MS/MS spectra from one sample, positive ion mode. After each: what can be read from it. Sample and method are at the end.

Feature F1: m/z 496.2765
400.1670|17
382.1569|100
381.1936|29
364.1479|11
353.1985|51
269.1614|12
268.1081|39
228.1242|9 "C11H18NO4+"
213.1247|12 "C10H17N2O3+"
200.1286|24 "C10H18NO3+"
183.0928|20 "C12H11N2+"
173.0929|77 "C7H13N2O3+"
156.0773|80 "C6H10N3O2+"
116.0711|28 "C5H10NO2+"
110.0721|29 "C5H8N3+"
86.0972|78 "C5H12N+"
84.0453|10 "C4H6NO+"
70.0660|75 "C4H8N+"
Result: Ion formula probably C23H38N5O7+. Another ion of the same compound would help confirm this. tR 8.2 min.

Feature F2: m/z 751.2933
751.2922|20 "precursor"
622.2495|8 "C29H37N5NaO9+ (C5H7NO3 lost)"
511.2171|19
382.1737|4
376.1878|100 "C19H26N3O5+"
279.1350|79
263.1398|16 "C14H19N2O3+"
235.1448|15 "C13H19N2O2+"
213.1239|6 "C10H17N2O3+"
211.1452|3
197.1290|3
195.1132|6 "C10H15N2O2+"
136.0759|6 "C8H10NO+"
126.0556|7 "C6H8NO2+"
86.0971|10 "C5H12N+"
72.0816|4
70.0660|30 "C4H8N+"
Result: Ion formula probably C34H44N6NaO12+. Another ion of the same compound would help confirm this. tR 8.2 min.

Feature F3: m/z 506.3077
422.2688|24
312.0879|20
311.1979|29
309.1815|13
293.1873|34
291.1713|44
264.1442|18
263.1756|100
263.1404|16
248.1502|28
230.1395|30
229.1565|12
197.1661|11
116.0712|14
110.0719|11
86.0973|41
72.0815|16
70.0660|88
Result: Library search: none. No confident formula. Low-mass fragments fit 116.0712 C5H10NO2+, 110.0719 C5H8N3+, 86.0973 C5H12N+, 72.0815 C4H10N+, 70.0660 C4H8N+. tR 8.2 min.

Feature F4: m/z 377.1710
359.1661|11
313.1082|33 "C18H17O5+ (CH8N2O lost)"
295.0986|14 "C18H15O4+ (CH10N2O2 lost)"
287.1412|14 "C16H19N2O3+ (C3H6O3 lost)"
280.1384|15
279.1345|11 "C14H19N2O4+ (C5H6O2 lost)"
263.1404|13 "C14H19N2O3+ (C5H6O3 lost)"
183.1132|9 "C9H15N2O2+ (C10H10O4 lost)"
177.0546|15 "C10H9O3+"
147.0921|16 "C9H11N2+"
136.0762|19 "C8H10NO+"
120.0810|8 "C8H10N+"
116.0711|11 "C5H10NO2+"
86.0973|24 "C5H12N+"
84.0453|13 "C4H6NO+"
72.0816|24 "C4H10N+"
71.0690|10
70.0660|100 "C4H8N+"
Result: Ion C19H25N2O6+, likely [M+H]+ of C19H24N2O6; structure open. Class: Carboxylic acids and derivatives. tR 8.2 min.

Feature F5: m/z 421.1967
421.1977|100 "precursor"
403.1384|12
333.0941|24
305.1859|14
290.1125|11 "C11H18N2O7+•"
277.1561|10 "C15H21N2O3+ (C6H8O4 lost)"
246.1133|19 "C14H16NO3+ (C7H13NO4 lost)"
177.0547|16 "C10H9O3+"
169.1339|12 "C9H17N2O+"
149.0596|10 "C9H9O2+"
137.0602|35 "C8H9O2+"
128.0706|13 "C6H10NO2+"
120.0813|16 "C8H10N+"
116.0714|17 "C5H10NO2+"
86.0972|42 "C5H12N+"
84.0447|13 "C4H6NO+"
72.0817|24 "C4H10N+"
70.0660|61 "C4H8N+"
Result: Ion formula probably C21H29N2O7+. tR 8.2 min.

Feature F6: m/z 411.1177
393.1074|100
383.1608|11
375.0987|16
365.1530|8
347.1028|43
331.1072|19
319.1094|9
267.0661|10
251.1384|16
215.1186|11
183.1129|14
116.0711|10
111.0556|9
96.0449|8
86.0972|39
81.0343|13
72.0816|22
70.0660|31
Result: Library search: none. Formula candidates: C14H16FN8O6+ 0.89. The first would be C14H15FN8O6 as [M+H]+. If C14H16FN8O6+: assigned ions: 393.1074 C14H14FN8O5+, 375.0987 C14H12FN8O4+, 347.1028 C13H12FN8O3+, 116.0711 C5H10NO2+, 111.0556 C5H7N2O+, 96.0449 C5H6NO+, 86.0972 C5H12N+, 72.0816 C4H10N+, 70.0660 C4H8N+. Neutral losses: 2 H2O to 375.0987, CH2O2 + H2O to 347.1028. tR 8.2 min.

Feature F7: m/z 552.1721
309.0983|13 "C15H17O7+"
226.0717|38 "C10H12NO5+"
213.1241|12
180.0666|7 "C9H10NO3+"
177.0552|100 "C10H9O3+"
169.1346|6
162.0553|6 "C9H8NO2+"
156.0775|8
130.0502|10 "C5H8NO3+"
120.0813|7 "C8H10N+"
116.0712|16 "C5H10NO2+"
110.0721|13
97.0292|33 "C5H5O2+"
86.0972|32 "C5H12N+"
84.0815|6 "C5H10N+"
84.0452|10 "C4H6NO+"
72.0815|18 "C4H10N+"
70.0660|54 "C4H8N+"
Result: Ion formula probably C25H30NO13+. tR 8.2 min.

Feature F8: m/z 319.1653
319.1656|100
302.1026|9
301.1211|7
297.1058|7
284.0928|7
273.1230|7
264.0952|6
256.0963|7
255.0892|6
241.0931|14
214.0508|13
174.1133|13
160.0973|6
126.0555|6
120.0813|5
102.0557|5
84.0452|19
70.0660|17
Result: Ion formula probably C17H23N2O4+. This scan alone may not settle the call. tR 8.2 min.

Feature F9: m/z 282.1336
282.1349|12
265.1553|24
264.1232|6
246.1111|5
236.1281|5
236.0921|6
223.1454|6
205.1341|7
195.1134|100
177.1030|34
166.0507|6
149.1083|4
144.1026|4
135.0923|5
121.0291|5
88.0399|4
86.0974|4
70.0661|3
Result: Composition C14H20NO5+; not identified further. This scan alone may not settle the call. Much of the strong signal is not assigned to this ion. tR 8.2 min.

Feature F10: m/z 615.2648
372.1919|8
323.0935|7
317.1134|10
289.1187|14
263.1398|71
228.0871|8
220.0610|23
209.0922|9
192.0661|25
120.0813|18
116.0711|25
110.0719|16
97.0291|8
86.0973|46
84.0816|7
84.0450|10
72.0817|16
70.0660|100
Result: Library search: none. No confident formula. Low-mass fragments fit 120.0813 C8H10N+, 116.0711 C5H10NO2+, 110.0719 C5H8N3+, 97.0291 C5H5O2+, 86.0973 C5H12N+, 84.0816 C5H10N+, 84.0450 C4H6NO+, 72.0817 C4H10N+, 70.0660 C4H8N+. tR 8.2 min.

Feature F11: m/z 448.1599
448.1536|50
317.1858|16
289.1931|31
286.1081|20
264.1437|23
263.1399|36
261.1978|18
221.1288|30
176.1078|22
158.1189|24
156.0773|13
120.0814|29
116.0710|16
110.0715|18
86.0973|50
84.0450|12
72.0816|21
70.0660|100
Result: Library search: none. No confident formula. Neutral losses: C6H10O5 to 286.1081. Low-mass fragments fit 158.1189 C8H16NO2+, 156.0773 C6H10N3O2+, 120.0814 C8H10N+, 116.0710 C5H10NO2+, 110.0715 C5H8N3+, 86.0973 C5H12N+, 84.0450 C4H6NO+, 72.0816 C4H10N+, 70.0660 C4H8N+. tR 8.2 min.

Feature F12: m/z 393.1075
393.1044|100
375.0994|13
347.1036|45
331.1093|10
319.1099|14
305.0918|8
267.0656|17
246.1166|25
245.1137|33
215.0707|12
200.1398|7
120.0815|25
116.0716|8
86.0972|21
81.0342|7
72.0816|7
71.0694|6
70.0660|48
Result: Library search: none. Formula candidates: C13H21N4O8S+ 0.19. Neutral losses: H2O to 375.0994, CH2O2 to 347.1036, C2H2O3 to 319.1099. Low-mass fragments fit 120.0815 C8H10N+, 116.0716 C5H10NO2+, 86.0972 C5H12N+, 81.0342 C5H5O+, 72.0816 C4H10N+, 70.0660 C4H8N+. tR 8.2 min.

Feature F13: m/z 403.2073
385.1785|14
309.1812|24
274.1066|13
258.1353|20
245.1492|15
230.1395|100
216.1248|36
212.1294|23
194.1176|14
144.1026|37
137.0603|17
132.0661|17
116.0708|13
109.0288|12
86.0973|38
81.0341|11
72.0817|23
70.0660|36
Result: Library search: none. Formula candidates: C18H31N2O8+ 0.45. Low-mass fragments fit 144.1026 C7H14NO2+, 132.0661 C5H10NO3+, 116.0708 C5H10NO2+, 109.0288 C6H5O2+, 86.0973 C5H12N+, 81.0341 C5H5O+, 72.0817 C4H10N+, 70.0660 C4H8N+. tR 8.2 min.

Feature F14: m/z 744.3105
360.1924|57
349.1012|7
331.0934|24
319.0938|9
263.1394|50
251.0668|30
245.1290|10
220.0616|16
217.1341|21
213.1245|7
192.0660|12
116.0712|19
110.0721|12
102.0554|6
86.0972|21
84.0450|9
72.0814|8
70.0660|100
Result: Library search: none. Formula candidates: C38H47N3NaO11+ 0.39. Low-mass fragments fit 116.0712 C5H10NO2+, 110.0721 C5H8N3+, 102.0554 C4H8NO2+, 86.0972 C5H12N+, 84.0450 C4H6NO+, 72.0814 C4H10N+, 70.0660 C4H8N+. tR 8.2 min.

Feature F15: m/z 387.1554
369.1893|58
341.1910|37
309.1458|25
291.1353|54 "C15H19N2O4+ (C5H4O2 lost)"
267.1359|30 "C13H19N2O4+ (C7H4O2 lost)"
263.1399|69 "C14H19N2O3+ (C6H4O3 lost)"
212.1288|26 "C11H18NO3+ (C9H5NO3 lost)"
201.1233|35 "C9H17N2O3+ (C11H6O3 lost)"
197.1292|30 "C10H17N2O2+ (C10H6O4 lost)"
183.1136|24 "C9H15N2O2+"
128.0712|29 "C6H10NO2+"
120.0812|72 "C8H10N+"
116.0712|60 "C5H10NO2+"
97.0289|29 "C5H5O2+"
86.0972|100 "C5H12N+"
84.0450|24 "C4H6NO+"
72.0817|53 "C4H10N+"
70.0659|84 "C4H8N+"
Result: Ion formula probably C20H23N2O6+. Another ion of the same compound would help confirm this. tR 8.2 min.

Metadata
Source given for the study: cereal vinegar sediment (food)
MS platform: Q Exactive HF-X
Method: positive mode, HSS T3, Q Exactive HF-X
Extract: 80% methanol
Material: cereal vinegar sediment
Data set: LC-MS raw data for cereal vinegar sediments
Keywords: cereal vinegar sediment, LC-MS
